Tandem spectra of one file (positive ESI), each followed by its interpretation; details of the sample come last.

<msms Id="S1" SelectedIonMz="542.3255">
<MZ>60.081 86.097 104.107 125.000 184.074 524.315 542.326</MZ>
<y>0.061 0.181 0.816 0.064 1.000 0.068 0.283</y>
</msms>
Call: Fragments: 524.315 C28H47NO6P+, 184.074 C5H15NO4P+, 125.000 C2H6O4P+, 104.107 C5H14NO+, 86.097 C5H12N+, 60.081 C3H10N+. Probably LPC 20:5, C28H48NO7P, as [M+H]+. RT = 335 s Collision energy 30.

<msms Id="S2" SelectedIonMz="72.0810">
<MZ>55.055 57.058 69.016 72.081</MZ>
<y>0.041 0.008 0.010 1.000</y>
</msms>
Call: Losses from the precursor: NH3 to 55.055. Ion formula C4H10N+; adduct and structure open. RT = 332 s Collision energy 30.

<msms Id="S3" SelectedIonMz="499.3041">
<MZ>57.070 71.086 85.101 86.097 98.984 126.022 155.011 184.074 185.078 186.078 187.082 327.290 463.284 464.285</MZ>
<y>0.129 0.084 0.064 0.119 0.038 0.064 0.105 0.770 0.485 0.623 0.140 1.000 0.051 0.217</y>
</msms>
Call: Fragments with one fitting formula: 86.097 C5H12N+, 85.101 C6H13+, 71.086 C5H11+, 57.070 C4H9+. Formula: undetermined. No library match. The spectrum may be mixed. RT = 331 s Collision energy 30.

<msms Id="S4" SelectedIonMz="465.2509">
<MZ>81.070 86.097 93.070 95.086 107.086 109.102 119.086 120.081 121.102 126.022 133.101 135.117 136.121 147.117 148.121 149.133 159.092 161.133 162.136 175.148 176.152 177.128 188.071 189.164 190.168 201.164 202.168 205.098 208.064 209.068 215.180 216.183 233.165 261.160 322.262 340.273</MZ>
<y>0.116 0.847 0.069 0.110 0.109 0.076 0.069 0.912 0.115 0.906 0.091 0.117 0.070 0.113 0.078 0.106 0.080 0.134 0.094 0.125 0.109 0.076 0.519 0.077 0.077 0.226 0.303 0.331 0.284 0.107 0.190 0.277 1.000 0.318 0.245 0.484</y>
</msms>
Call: Fragments: 233.165 C14H21N2O+, 120.081 C8H10N+, 86.097 C5H12N+. [M+H]+ of C26H32N4O4; a weak lead is CCC(C)C(N)C(=O)NC(Cc1ccccc1)C(=O)NC(Cc1c[nH]c2ccccc12)C(=O)O or something close to it. The spectrum may be mixed. RT = 336 s Collision energy 30.

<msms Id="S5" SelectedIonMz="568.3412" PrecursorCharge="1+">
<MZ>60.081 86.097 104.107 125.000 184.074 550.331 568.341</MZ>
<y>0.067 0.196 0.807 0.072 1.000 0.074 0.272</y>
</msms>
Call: Ion formula probably C28H52NNaO7P+. Another ion of the same compound would help confirm this. RT = 332 s Collision energy 30.

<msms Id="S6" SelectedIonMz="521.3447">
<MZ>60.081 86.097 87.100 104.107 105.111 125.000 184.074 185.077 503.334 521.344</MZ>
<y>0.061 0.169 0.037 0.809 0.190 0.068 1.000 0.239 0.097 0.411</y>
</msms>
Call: Probably LPC 18:2, C26H50NO7P, as [M+H]+. The selected precursor is its M+1 isotope peak. RT = 335 s Collision energy 30.

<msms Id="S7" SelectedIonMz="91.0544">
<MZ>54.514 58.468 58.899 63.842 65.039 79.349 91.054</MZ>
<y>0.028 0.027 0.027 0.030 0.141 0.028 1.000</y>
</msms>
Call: Ion formula C7H7+; adduct and structure open. This scan alone may not settle the call. RT = 332 s Collision energy 30.

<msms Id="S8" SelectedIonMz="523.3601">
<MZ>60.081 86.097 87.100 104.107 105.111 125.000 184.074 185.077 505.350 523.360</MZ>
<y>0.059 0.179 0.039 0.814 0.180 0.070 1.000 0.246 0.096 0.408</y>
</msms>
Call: Ion formula C26H53NO7P+; adduct and structure open. Class: Glycerophospholipids. The selected precursor is its M+1 isotope peak. RT = 334 s Collision energy 30.

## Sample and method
Instrument: Thermo Q Exactive Plus Orbitrap
Method: HILIC, positive mode
Run type: pooled QC
This injection: material: Jejunum
Title: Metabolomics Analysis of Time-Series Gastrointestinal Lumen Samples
